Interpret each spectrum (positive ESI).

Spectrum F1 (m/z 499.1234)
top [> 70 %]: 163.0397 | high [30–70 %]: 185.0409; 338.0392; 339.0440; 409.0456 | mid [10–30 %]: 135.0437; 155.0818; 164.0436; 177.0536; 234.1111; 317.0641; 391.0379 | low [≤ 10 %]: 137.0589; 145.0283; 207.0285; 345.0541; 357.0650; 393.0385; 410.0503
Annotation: Ion formula C25H23O11+; adduct and structure open. This scan alone may not settle the call. tR 4.0 min.

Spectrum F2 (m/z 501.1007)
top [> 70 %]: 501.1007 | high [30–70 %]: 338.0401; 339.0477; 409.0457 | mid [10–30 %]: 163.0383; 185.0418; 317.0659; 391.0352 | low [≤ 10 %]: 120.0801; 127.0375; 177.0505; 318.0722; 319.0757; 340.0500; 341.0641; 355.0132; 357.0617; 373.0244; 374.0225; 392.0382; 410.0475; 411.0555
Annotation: Likely Isorhamnetin-3-O-glucoside, COc1cc(-c2oc3cc(O)cc(O)c3c(=O)c2OC2OC(CO)C(O)C(O)C2O)ccc1O or a close isomer (C22H22O12, [M+Na]+). Likely class: Flavonoids. tR 4.1 min.
Candidates for C22H22O12 [M+Na]+, with the chance of each: Rhamnetin 3-galactoside, COc1cc(O)c2c(=O)c(OC3OC(CO)C(O)C(O)C3O)c(-c3ccc(O)c(O)c3)oc2c1 0.22 | Isorhamnetin-3-O-glucoside, COc1cc(-c2oc3cc(O)cc(O)c3c(=O)c2OC2OC(CO)C(O)C(O)C2O)ccc1O 0.20 | none of these 0.58
Peak assignments: 163.0383 C9H7O3+ | 185.0418 C6H10NaO5+ | 317.0659 C16H13O7+ | 338.0401 C16H11NaO7+• | 339.0477 C16H12NaO7+ | 411.0555 C17H15O12+ (loss of C5H7Na) | 501.1007 precursor

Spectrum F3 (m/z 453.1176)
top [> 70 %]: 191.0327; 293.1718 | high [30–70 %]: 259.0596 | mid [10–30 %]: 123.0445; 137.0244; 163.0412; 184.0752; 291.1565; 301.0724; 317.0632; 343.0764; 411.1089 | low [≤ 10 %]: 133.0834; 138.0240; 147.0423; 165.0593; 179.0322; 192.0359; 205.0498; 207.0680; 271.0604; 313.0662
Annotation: Ion formula C24H21O9+; adduct and structure open. This scan alone may not settle the call. tR 4.3 min.

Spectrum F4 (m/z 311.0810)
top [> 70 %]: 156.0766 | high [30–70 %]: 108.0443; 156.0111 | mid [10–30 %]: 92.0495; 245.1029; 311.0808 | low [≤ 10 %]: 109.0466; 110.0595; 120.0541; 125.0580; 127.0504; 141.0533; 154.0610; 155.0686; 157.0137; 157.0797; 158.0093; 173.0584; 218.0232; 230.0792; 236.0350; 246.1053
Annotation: [M+H]+ of C12H14N4O4S, probably Sulfadimethoxine, COc1cc(NS(=O)(=O)c2ccc(N)cc2)nc(OC)n1. tR 4.4 min.
Candidates for C12H14N4O4S [M+H]+, with the chance of each: Sulfadimethoxine, COc1cc(NS(=O)(=O)c2ccc(N)cc2)nc(OC)n1 0.79 | sulphamoprine, COc1cc(OC)nc(NS(=O)(=O)c2ccc(N)cc2)n1 0.09 | Sulfadoxine, COc1ncnc(NS(=O)(=O)c2ccc(N)cc2)c1OC 0.05 | none of these 0.07
Peak assignments: 92.0495 C6H6N+ | 108.0443 C6H6NO+ | 154.0610 C6H8N3O2+ | 156.0111 C6H6NO2S+ | 156.0766 C6H10N3O2+ | 218.0232 C6H8N3O4S+ (loss of C6H7N) | 245.1029 C12H13N4O2+ (loss of H2O2S) | 311.0808 precursor

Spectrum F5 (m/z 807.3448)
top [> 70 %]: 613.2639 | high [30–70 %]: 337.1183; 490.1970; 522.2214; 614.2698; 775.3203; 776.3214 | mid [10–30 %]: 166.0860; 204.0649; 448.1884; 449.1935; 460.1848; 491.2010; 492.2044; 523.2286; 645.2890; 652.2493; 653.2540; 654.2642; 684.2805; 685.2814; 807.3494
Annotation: Tentatively C=CC1=C(C)C(Cc2[nH]c(C3c4[nH]c(Cc5[nH]c(C=O)c(C)c5CCOC5OC(CO)C(O)C(O)C5O)c(C)c4C(=O)C3C(=O)OC)c(CCC(=O)O)c2C)NC1=O or a related isomer (C41H50N4O13, [M+H]+). Likely class: Tetrapyrroles and derivatives. tR 4.7 min.
Candidates for C41H50N4O13 [M+H]+, with the chance of each: C=CC1=C(C)C(Cc2[nH]c(C3c4[nH]c(Cc5[nH]c(C=O)c(C)c5CCOC5OC(CO)C(O)C(O)C5O)c(C)c4C(=O)C3C(=O)OC)c(CCC(=O)O)c2C)NC1=O 0.62 | none of these 0.38
Peak assignments: 166.0860 C9H12NO2+ | 204.0649 C11H10NO3+ | 460.1848 C26H26N3O5+ | 490.1970 C27H28N3O6+ | 491.2010 C24H31N2O9+ | 522.2214 C28H32N3O7+ | 523.2286 C25H35N2O10+ | 652.2493 C33H38N3O11+ | 654.2642 C33H40N3O11+ | 684.2805 C39H42NO10+ | 685.2814 C34H43N3O12+• | 775.3203 C40H47N4O12+ (loss of CH4O) | 807.3494 precursor

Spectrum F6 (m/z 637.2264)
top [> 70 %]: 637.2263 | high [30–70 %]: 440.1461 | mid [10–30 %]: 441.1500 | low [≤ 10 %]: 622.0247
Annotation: Best ion formula, uncertain: C32H38NaO12+. tR 4.9 min.
Candidates for C32H38O12 [M+Na]+, with the chance of each: buddlenol C, COc1cc(C(O)C(CO)Oc2c(OC)cc(C3OCC4C(c5cc(OC)c(O)c(OC)c5)OCC34)cc2OC)ccc1O 0.10 | none of these 0.90
Peak assignments: 440.1461 C24H24O8+• | 637.2263 precursor

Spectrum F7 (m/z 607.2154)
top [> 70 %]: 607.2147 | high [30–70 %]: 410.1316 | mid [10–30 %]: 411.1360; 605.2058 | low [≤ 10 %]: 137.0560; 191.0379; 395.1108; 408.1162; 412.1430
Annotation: Ion C31H36NaO11+, likely [M+Na]+ of C31H36O11; structure open. Likely class: Furanoid lignans. tR 4.9 min.
Candidates for C31H36O11 [M+Na]+, with the chance of each: buddlenol B, COc1cc(C(O)C(CO)Oc2c(OC)cc(C3Oc4c(OC)cc(C=CCO)cc4C3CO)cc2OC)ccc1O 0.25 | Hedyotol C, COc1cc(C(O)C(CO)Oc2c(OC)cc(C3OCC4C(c5ccc(O)c(OC)c5)OCC34)cc2OC)ccc1O 0.23 | none of these 0.52
Peak assignments: 410.1316 C21H23NaO7+• | 607.2147 precursor

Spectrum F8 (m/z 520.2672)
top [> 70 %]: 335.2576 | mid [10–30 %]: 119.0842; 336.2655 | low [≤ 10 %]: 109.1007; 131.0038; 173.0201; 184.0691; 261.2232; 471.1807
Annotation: Likely the lipid LPS 18:3 (C24H42NO9P, [M+H]+). tR 6.3 min.
Peak assignments: 109.1007 C8H13+ | 173.0201 C3H10O6P+ | 335.2576 C21H35O3+ | 336.2655 C17H39NO3P+

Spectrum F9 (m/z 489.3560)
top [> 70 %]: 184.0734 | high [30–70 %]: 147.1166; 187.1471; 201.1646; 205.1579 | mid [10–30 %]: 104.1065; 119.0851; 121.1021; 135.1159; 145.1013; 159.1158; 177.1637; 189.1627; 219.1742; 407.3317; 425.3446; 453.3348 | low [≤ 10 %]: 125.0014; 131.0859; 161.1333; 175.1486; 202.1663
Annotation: Neutral losses: 2 H2O to 453.3348. By mass alone: 147.1166 C11H15+, 145.1013 C11H13+, 131.0859 C10H11+, 119.0851 C9H11+, 104.1065 C5H14NO+. Possible markers: 104.1065 (choline). tR 6.3 min.

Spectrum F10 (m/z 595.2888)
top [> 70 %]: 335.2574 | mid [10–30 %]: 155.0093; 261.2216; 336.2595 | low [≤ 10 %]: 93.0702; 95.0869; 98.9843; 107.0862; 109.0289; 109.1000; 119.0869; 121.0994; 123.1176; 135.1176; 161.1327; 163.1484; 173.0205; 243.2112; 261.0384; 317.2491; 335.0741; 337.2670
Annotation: Likely the lipid LPI 18:3 (C27H47O12P, [M+H]+). tR 6.3 min.
Peak assignments: 98.9843 H4O4P+ | 135.1176 C10H15+ | 155.0093 C3H8O5P+ | 173.0205 C3H10O6P+ | 261.0384 C13H9O6+ | 261.2216 C18H29O+ | 335.0741 C9H20O11P+ | 335.2574 C21H35O3+

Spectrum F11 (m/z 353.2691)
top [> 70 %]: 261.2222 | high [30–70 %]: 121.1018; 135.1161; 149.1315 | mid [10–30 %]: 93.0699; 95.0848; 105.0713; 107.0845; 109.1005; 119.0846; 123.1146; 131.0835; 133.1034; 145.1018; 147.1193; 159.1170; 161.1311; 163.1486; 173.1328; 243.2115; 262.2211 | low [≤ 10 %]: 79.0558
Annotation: Ion formula C21H37O4+; adduct and structure open. Likely class: Fatty Acyls. tR 6.4 min.
Peak assignments: 93.0699 C7H9+ | 95.0848 C7H11+ | 107.0845 C8H11+ | 109.1005 C8H13+ | 119.0846 C9H11+ | 121.1018 C9H13+ | 135.1161 C10H15+ | 145.1018 C11H13+ | 149.1315 C11H17+ | 159.1170 C12H15+ | 163.1486 C12H19+ | 173.1328 C13H17+ | 243.2115 C18H27+

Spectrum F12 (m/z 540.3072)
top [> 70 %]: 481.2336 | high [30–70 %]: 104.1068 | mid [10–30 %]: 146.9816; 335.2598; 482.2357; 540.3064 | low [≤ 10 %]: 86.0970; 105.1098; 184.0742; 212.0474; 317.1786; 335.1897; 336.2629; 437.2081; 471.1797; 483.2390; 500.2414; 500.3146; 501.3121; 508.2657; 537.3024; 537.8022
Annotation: Ion C26H48NNaO7P+, likely [M+Na]+ of C26H48NO7P; structure open. Likely class: Glycerophospholipids. tR 6.5 min.
Peak assignments: 104.1068 C5H14NO+ | 146.9816 C2H5NaO4P+ | 335.2598 C24H33N+• | 481.2336 C23H39NaO7P+ (loss of C3H9N) | 500.3146 C26H47NO6P+ (loss of HNaO) | 540.3064 precursor

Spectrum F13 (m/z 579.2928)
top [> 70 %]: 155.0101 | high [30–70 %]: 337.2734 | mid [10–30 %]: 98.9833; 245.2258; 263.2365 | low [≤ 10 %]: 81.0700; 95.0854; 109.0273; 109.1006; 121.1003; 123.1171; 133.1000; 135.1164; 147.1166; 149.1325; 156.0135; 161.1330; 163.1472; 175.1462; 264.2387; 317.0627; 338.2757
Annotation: Best ion formula, uncertain: C27H48O11P+. Likely class: Glycerophospholipids. tR 6.6 min.
Peak assignments: 81.0700 C6H9+ | 95.0854 C7H11+ | 98.9833 H4O4P+ | 109.1006 C8H13+ | 121.1003 C9H13+ | 123.1171 C9H15+ | 147.1166 C11H15+ | 155.0101 C3H8O5P+ | 161.1330 C12H17+ | 245.2258 C18H29+ | 263.2365 C18H31O+ | 317.0627 C9H18O10P+ | 337.2734 C21H37O3+

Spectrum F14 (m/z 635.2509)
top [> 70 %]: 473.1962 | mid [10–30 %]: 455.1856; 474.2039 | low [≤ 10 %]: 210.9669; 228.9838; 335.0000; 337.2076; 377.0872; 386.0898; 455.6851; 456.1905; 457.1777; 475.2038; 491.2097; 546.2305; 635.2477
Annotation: Neutral losses: C6H10O5 to 473.1962, C6H12O6 to 455.1856. tR 6.6 min.

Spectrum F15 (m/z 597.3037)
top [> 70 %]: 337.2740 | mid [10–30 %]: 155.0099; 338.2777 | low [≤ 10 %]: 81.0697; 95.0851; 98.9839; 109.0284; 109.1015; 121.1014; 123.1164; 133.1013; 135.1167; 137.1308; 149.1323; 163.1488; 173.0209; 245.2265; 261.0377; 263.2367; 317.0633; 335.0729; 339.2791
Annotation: Tentatively the lipid LPI 18:2 (C27H49O12P, [M+H]+). tR 6.6 min.
Peak assignments: 98.9839 H4O4P+ | 155.0099 C3H8O5P+ | 173.0209 C3H10O6P+ | 261.0377 C6H14O9P+ | 263.2367 C18H31O+ | 337.2740 C21H37O3+

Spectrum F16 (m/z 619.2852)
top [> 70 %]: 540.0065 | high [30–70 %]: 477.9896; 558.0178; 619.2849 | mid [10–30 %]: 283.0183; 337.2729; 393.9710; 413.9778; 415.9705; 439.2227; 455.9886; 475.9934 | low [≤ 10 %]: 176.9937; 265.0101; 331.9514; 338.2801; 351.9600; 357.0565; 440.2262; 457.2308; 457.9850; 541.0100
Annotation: Ion formula C27H49NaO12P+; adduct and structure open. This scan alone may not settle the call. Some main peaks are unassigned, so the spectrum may be mixed. tR 6.6 min.

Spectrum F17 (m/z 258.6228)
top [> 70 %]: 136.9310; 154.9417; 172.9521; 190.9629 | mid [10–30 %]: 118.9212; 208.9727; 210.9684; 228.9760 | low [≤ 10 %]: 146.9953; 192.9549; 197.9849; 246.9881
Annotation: Likely inorganic or metal-containing ion. tR 6.7 min.

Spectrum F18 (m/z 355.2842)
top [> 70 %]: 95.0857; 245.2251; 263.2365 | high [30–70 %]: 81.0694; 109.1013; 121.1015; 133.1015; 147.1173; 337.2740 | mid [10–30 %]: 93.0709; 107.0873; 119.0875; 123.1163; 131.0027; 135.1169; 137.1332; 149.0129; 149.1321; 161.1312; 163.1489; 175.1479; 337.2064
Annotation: Ion C21H39O4+, likely [M+H]+ of C21H38O4; structure open. tR 6.7 min.
Peak assignments: 81.0694 C6H9+ | 95.0857 C7H11+ | 109.1013 C8H13+ | 121.1015 C9H13+ | 123.1163 C9H15+ | 133.1015 C10H13+ | 135.1169 C10H15+ | 137.1332 C10H17+ | 147.1173 C11H15+ | 149.1321 C11H17+ | 175.1479 C13H19+ | 245.2251 C18H29+ | 263.2365 C18H31O+ (loss of C3H8O3) | 337.2740 C21H37O3+ (loss of H2O)

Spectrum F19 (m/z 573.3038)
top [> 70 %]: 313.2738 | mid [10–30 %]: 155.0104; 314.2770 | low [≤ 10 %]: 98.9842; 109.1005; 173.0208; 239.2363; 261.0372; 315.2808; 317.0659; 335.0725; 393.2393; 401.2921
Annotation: Likely the lipid LPI 16:0 (C25H49O12P, [M+H]+). tR 6.8 min.
Peak assignments: 155.0104 C3H8O5P+ | 313.2738 C19H37O3+

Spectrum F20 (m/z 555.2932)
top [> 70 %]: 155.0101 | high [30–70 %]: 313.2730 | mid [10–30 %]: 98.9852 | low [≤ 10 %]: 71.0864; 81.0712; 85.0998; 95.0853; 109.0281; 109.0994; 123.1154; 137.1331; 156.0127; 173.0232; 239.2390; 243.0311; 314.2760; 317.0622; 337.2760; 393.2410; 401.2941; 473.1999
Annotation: Likely the lipid LPI 16:0 (C25H49O12P, [M+H-H2O]+). tR 6.8 min.
Peak assignments: 155.0101 C3H8O5P+ | 313.2730 C19H37O3+ | 317.0622 C9H18O10P+ | 393.2410 C19H38O6P+

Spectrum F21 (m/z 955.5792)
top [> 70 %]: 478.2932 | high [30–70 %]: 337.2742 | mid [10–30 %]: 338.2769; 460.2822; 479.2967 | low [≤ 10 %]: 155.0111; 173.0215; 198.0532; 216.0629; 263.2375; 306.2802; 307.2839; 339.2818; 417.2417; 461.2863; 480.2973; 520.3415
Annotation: Best ion formula, uncertain: C46H89N2O14P2+. Likely class: Glycerophospholipids. tR 6.8 min.
Peak assignments: 216.0629 C5H15NO6P+ | 337.2742 C21H37O3+

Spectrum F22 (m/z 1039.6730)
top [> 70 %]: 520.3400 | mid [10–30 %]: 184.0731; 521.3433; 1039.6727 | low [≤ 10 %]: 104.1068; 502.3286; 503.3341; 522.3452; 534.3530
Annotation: Best ion formula, uncertain: C52H101N2O14P2+. Some main peaks are unassigned, so the spectrum may be mixed. tR 6.9 min.

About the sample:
Source given for the study: food metagenome
Instrument: maXis
Study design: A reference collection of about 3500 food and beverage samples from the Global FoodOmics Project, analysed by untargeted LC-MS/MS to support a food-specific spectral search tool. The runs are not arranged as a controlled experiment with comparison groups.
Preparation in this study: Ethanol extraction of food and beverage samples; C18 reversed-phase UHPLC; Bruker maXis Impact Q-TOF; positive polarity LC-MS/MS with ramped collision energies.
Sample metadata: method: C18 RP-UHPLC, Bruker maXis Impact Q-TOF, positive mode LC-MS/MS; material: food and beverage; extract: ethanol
Data set: Global Foodomics dataset 3500
